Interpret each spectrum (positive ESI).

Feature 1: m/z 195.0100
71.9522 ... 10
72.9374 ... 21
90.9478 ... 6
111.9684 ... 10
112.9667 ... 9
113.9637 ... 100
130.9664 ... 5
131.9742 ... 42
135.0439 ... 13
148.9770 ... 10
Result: Reads as inorganic or metal-containing ion. Observed at 7.8 min.

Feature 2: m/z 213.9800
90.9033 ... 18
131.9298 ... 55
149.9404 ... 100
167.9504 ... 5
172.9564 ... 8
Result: Reads as inorganic or metal-containing ion. Observed at 8.0 min.

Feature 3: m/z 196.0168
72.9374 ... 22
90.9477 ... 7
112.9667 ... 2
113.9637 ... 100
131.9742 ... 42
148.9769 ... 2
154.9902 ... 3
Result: Reads as inorganic or metal-containing ion. Observed at 8.0 min.

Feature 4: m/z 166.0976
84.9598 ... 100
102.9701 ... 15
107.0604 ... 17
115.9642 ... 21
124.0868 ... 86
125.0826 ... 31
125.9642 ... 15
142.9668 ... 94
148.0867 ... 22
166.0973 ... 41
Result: C8H12N3O+; most likely C8H11N3O as [M+H]+. No structure assigned. Some main peaks are unassigned, so the spectrum may be mixed. Observed at 8.0 min.

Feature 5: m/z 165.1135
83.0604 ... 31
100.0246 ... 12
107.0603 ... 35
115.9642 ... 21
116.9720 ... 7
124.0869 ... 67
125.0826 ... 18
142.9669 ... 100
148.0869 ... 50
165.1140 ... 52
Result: Best ion formula, uncertain: C8H13N4+. Observed at 8.0 min.
Fragment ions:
165.1140 C8H13N4+ (precursor)
148.0869 C8H10N3+ (NH3 lost)
125.0826 C5H9N4+ (C3H4 lost)
124.0869 C6H10N3+ (C2H3N lost)
107.0603 C6H7N2+ (C2H6N2 lost)
83.0604 C4H7N2+ (C4H6N2 lost)

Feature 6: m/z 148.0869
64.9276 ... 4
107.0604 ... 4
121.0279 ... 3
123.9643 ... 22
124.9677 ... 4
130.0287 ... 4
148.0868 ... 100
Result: Best ion formula, uncertain: C8H10N3+. A better scan would help confirm this. Observed at 8.1 min.

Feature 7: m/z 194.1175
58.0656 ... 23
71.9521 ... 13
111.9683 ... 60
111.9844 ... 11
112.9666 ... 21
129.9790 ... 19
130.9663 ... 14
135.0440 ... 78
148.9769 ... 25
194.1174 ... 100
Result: Tentatively (4-carboxyphenyl)methyl-trimethylazanium, C[N+](C)(C)Cc1ccc(C(=O)O)cc1 (C11H16NO2, [M]+). Observed at 8.1 min.

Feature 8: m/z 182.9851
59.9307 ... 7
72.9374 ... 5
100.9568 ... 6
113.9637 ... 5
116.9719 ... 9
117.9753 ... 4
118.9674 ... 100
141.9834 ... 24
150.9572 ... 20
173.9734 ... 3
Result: Reads as inorganic or metal-containing ion. Observed at 8.1 min.

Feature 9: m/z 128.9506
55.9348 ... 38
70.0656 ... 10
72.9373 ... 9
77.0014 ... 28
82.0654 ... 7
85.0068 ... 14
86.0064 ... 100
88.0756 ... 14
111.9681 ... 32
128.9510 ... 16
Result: Reads as inorganic or metal-containing ion. A better scan would help confirm this. Observed at 8.2 min.

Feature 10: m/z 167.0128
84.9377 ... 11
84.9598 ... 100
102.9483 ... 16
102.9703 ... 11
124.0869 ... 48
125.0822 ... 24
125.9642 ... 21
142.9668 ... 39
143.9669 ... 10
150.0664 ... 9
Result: Reads as inorganic or metal-containing ion. A better scan would help confirm this. Observed at 8.2 min.

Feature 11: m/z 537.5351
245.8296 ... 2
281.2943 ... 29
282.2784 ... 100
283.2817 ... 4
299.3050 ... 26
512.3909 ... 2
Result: [M+H]+ of C34H68N2O2; a weak lead is N-[2-(hexadecanoylamino)ethyl]hexadecanamide, CCCCCCCCCCCCCCCC(=O)NCCNC(=O)CCCCCCCCCCCCCCC or something close to it. Observed at 8.2 min.
Candidates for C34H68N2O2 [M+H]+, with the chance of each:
N-[2-(hexadecanoylamino)ethyl]hexadecanamide, CCCCCCCCCCCCCCCC(=O)NCCNC(=O)CCCCCCCCCCCCCCC (0.68)
not listed (0.32)
Fragment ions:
299.3050 C18H39N2O+
282.2784 C18H36NO+
281.2943 C18H37N2+

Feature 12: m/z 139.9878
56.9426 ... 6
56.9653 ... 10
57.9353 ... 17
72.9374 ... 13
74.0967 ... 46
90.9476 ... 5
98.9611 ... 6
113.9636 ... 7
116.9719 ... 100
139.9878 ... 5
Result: Reads as inorganic or metal-containing ion. A better scan would help confirm this. Observed at 8.2 min.

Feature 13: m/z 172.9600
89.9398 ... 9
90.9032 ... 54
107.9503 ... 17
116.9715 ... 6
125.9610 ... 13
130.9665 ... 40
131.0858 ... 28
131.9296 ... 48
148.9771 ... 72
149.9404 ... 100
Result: Reads as inorganic or metal-containing ion. Observed at 8.2 min.

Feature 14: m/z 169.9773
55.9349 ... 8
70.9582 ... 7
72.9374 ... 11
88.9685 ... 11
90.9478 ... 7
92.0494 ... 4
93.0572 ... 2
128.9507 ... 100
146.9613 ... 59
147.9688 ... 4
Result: Reads as inorganic or metal-containing ion. Observed at 8.2 min.

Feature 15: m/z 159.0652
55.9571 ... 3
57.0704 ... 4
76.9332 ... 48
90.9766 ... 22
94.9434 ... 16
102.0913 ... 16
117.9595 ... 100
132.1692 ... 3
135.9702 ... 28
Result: Reads as inorganic or metal-containing ion. Observed at 8.2 min.

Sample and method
Organism or sample type: Mus musculus
Mass spectrometer: Q Exactive
Preparation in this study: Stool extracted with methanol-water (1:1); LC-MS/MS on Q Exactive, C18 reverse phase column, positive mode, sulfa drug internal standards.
This injection: strain: C57BL/6N; material: stool; time: post stress; treatment: MV; latitude and longitude as deposited: 42.06 N, 87.67 W; extract: methanol-water (1:1); sleep: sleep deprivation; method: C18 reverse phase, positive mode, Q Exactive
Data set: ONR Primary - Stool
